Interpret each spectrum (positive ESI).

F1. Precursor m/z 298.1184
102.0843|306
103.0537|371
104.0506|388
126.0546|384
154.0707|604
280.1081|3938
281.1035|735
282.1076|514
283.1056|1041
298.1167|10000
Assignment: Neutral losses: H2O to 280.1081. Fragments with one fitting formula: 104.0506 C7H6N+. Formula: undetermined. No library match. tR 6.6 min.

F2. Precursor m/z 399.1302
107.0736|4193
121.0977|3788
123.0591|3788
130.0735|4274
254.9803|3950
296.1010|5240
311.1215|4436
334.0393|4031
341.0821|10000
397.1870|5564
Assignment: Formula: undetermined. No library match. tR 6.7 min.

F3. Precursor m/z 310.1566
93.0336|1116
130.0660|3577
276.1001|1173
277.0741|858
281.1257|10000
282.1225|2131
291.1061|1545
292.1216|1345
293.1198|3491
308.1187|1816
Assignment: Fragments with one fitting formula: 130.0660 C9H8N+. Often a marker: 130.0660 (indole methylene); isomers are possible. Formula: undetermined. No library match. tR 6.7 min.

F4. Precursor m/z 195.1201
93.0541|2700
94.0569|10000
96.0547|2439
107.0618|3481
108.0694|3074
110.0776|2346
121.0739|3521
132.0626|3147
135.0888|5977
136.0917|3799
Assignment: Formula: undetermined. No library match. tR 6.8 min.

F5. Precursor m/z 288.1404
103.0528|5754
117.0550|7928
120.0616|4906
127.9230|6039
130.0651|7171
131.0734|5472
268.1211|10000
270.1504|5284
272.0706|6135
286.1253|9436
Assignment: Fragments with one fitting formula: 130.0651 C9H8N+, 117.0550 C5H9O3+. Often a marker: 130.0651 (indole methylene); isomers are possible. Formula: undetermined. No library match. tR 6.9 min.

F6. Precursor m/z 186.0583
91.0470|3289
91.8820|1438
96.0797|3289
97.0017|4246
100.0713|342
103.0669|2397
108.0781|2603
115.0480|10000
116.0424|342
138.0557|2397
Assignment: Neutral losses: CH4S to 138.0557. Fragments with one fitting formula: 138.0557 C7H8NO2+. Formula: undetermined. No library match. tR 7.0 min.

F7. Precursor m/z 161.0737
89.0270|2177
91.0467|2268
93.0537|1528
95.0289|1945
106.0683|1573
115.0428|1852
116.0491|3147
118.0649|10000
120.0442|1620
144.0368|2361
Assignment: Formula: undetermined. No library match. tR 7.1 min.

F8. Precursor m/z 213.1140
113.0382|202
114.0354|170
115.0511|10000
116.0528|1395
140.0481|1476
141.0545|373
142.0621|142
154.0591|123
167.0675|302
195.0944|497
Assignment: Tentative composition C12H13N4+. The call may need more than this one scan. Some main peaks are unassigned, so the spectrum may be mixed. tR 7.2 min.

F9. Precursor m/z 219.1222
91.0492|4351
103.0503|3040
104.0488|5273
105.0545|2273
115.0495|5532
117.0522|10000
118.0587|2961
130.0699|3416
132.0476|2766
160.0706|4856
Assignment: Formula: undetermined. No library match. tR 7.3 min.

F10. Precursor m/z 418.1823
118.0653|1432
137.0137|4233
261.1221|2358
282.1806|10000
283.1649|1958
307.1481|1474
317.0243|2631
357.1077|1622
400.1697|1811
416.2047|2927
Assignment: Neutral losses: H2O to 400.1697. Fragments with one fitting formula: 118.0653 C8H8N+. Formula: undetermined. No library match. tR 7.3 min.

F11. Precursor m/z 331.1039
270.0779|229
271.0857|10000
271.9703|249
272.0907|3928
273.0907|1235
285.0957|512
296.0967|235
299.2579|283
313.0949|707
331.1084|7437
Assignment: Ranked ion formulas (unconfirmed): C15H15N4O5+ (56% of fragment height). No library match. tR 7.3 min.

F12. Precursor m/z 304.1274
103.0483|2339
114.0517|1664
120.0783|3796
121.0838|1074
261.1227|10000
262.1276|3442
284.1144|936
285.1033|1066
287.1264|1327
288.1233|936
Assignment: Tentative composition C13H19N3NaO4+. tR 7.3 min.
Peaks: m/z 287.1264 C13H18N3NaO3+• | m/z 261.1227 C12H18N2NaO3+ (HNCO lost) | m/z 120.0783 C6H11NNa+ (C7H8N2O4 lost) | m/z 114.0517 C3H9NNaO2+ (C10H10N2O2 lost)

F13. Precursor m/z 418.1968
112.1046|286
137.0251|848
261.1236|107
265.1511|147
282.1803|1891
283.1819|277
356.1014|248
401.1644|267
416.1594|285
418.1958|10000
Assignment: Tentative composition C21H28N3O6+. tR 7.3 min.
Ranked candidates for C21H27N3O6 [M+H]+: O=C(NCCCCNCCCNC(=O)c1cccc(O)c1O)c1cccc(O)c1O, p=0.20 | CNCC(CCCCNC(=O)c1cccc(O)c1O)NC(=O)c1cccc(O)c1O (in silico), p=0.04 | other, p=0.76
Peaks: m/z 418.1958 C21H28N3O6+ precursor | m/z 282.1803 C14H24N3O3+ (C7H4O3 lost) | m/z 261.1236 C14H17N2O3+ (C7H11NO3 lost)

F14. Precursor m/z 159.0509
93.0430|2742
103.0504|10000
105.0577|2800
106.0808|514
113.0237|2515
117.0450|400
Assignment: Ranked ion formulas (unconfirmed): C4H7N4O3+ (51% of fragment height). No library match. tR 7.3 min.

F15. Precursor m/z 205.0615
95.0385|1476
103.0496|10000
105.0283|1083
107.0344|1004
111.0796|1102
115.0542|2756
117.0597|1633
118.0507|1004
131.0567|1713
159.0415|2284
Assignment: Fragments with one fitting formula: 115.0542 C9H7+, 103.0496 C3H7N2O2+. Ranked ion formulas (unconfirmed): C10H9N2O3+ (29% of fragment height). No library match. tR 7.4 min.

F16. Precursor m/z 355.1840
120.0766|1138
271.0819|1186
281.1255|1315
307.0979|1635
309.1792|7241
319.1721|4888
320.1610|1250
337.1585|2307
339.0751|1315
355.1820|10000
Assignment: Neutral losses: CH2O2 to 309.1792. Formula: undetermined. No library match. tR 7.4 min.

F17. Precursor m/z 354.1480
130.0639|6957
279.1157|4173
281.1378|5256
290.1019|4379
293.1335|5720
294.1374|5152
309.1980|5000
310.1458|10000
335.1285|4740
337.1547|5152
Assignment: Neutral losses: C2H5NO2 to 279.1157. Formula: undetermined. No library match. tR 7.7 min.

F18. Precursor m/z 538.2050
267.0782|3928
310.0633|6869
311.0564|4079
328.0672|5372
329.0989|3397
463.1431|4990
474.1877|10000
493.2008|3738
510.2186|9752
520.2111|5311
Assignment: Neutral losses: CH2O2 + H2O to 474.1877. Formula: undetermined. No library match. tR 7.8 min.

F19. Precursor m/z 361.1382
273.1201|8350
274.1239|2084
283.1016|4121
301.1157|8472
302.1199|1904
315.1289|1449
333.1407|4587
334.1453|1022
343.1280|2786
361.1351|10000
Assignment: Neutral losses: H2O to 343.1280, C2H4O2 to 301.1157. Ranked ion formulas (unconfirmed): C19H19F2N2O3+ (84% of fragment height). If right, neutral C19H18F2N2O3, [M+H]+. Under C19H19F2N2O3+: fragment formulas: 343.1280 C19H17F2N2O2+, 333.1407 C18H19F2N2O2+, 315.1289 C18H17F2N2O+, 301.1157 C17H15F2N2O+, 273.1201 C16H15F2N2+. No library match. tR 7.8 min.

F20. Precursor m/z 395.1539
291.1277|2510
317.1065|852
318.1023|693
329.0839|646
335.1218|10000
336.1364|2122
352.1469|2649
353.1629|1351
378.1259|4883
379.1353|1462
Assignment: Neutral losses: NH3 to 378.1259, HNCO to 352.1469. Formula: undetermined. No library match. tR 7.9 min.

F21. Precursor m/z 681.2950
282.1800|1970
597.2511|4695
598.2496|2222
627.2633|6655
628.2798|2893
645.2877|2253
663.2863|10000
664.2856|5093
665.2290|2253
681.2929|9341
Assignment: Neutral losses: H2O to 663.2863, 3 H2O to 627.2633. Formula: undetermined. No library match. tR 8.0 min.

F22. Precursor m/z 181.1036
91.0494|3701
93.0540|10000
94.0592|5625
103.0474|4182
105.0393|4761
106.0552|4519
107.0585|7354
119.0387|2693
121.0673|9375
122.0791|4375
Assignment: Formula: undetermined. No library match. tR 8.0 min.

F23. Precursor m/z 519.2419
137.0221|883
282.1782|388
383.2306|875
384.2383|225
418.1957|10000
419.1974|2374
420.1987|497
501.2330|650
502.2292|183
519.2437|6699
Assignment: Tentatively CC(O)C(N)C(=O)N(CCCCNC(=O)c1cccc(O)c1O)CCCNC(=O)c1cccc(O)c1O or a related isomer (C25H34N4O8, [M+H]+). tR 8.1 min.
Ranked candidates for C25H34N4O8 [M+H]+: CC(O)C(N)C(=O)N(CCCCNC(=O)c1cccc(O)c1O)CCCNC(=O)c1cccc(O)c1O, p=0.36 | other, p=0.64
Peaks: m/z 519.2437 C25H35N4O8+ precursor | m/z 501.2330 C25H33N4O7+ (H2O lost) | m/z 418.1957 C21H28N3O6+ (C4H7NO2 lost) | m/z 383.2306 C18H31N4O5+ (C7H4O3 lost)

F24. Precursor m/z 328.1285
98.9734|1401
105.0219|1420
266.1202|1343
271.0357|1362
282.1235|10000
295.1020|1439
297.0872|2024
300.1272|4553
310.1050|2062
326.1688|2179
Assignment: Neutral losses: CH5N to 297.0872, CH2O2 to 282.1235. Formula: undetermined. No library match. tR 8.1 min.

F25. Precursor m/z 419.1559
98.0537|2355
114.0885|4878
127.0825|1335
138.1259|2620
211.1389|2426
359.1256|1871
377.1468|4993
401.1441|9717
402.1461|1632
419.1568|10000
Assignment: Neutral losses: H2O to 401.1441, C2H2O to 377.1468. Formula: undetermined. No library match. tR 8.2 min.

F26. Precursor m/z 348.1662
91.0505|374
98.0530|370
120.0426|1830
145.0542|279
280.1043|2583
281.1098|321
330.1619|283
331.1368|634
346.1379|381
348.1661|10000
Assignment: Neutral losses: C5H8 to 280.1043. Formula: undetermined. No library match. tR 8.2 min.

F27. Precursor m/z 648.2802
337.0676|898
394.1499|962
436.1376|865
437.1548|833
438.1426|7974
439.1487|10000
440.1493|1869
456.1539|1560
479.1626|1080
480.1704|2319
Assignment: Ranked ion formulas (unconfirmed): C29H47NO13P+ (100% of fragment height). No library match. tR 8.3 min.

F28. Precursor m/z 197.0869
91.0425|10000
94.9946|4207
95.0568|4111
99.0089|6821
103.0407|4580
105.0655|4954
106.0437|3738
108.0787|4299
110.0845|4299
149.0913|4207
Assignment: Formula: undetermined. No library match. tR 8.3 min.

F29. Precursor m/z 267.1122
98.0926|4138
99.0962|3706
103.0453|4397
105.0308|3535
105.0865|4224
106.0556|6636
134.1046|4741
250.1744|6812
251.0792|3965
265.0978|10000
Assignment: Formula: undetermined. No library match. tR 8.4 min.

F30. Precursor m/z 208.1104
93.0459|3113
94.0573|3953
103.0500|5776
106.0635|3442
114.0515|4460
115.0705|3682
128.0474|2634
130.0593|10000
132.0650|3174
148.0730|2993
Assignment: Fragments with one fitting formula: 103.0500 C3H7N2O2+. Formula: undetermined. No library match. tR 8.5 min.

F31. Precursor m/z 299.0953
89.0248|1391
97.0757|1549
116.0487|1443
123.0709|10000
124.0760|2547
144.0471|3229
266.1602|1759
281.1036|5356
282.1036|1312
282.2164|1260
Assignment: Fragments with one fitting formula: 97.0757 C5H9N2+. Formula: undetermined. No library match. tR 8.5 min.

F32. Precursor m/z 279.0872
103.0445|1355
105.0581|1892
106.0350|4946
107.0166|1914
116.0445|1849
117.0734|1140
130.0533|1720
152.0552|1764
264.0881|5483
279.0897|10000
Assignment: Formula: undetermined. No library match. tR 8.6 min.

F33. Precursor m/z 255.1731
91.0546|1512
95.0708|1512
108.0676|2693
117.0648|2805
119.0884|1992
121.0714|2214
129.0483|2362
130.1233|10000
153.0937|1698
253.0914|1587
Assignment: Fragments with one fitting formula: 91.0546 C7H7+. Often a marker: 91.0546 (benzyl or tropylium); isomers are possible. Formula: undetermined. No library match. tR 8.6 min.

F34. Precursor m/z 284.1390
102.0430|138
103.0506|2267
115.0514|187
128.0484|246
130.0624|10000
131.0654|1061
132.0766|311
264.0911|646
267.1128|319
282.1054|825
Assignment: Tentatively cyclo(L-Trp-L-Pro), O=C1NC(Cc2c[nH]c3ccccc23)C(=O)N2CCCC12 or a related isomer (C16H17N3O2, [M+H]+). tR 8.6 min.
Ranked candidates for C16H17N3O2 [M+H]+: cyclo(L-Trp-L-Pro), O=C1NC(Cc2c[nH]c3ccccc23)C(=O)N2CCCC12, p=0.40 | other, p=0.60
Peaks: m/z 130.0624 C4H8N3O2+ (C12H10 lost) | m/z 103.0506 C3H7N2O2+ (C13H11N lost)

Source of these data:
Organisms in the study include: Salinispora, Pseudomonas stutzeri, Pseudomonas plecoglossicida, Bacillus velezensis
Acquired on: micrOTOF-Q II
Preparation in this study: Cultivation in A1 liquid medium, ethyl acetate extraction, LC-MS on micrOTOF-Q II.
Medium: A1 liquid medium
Extract: ethyl acetate
Material: culture extract
Dataset: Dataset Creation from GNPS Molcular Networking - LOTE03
Tags: Marine, Bacteria
Accession: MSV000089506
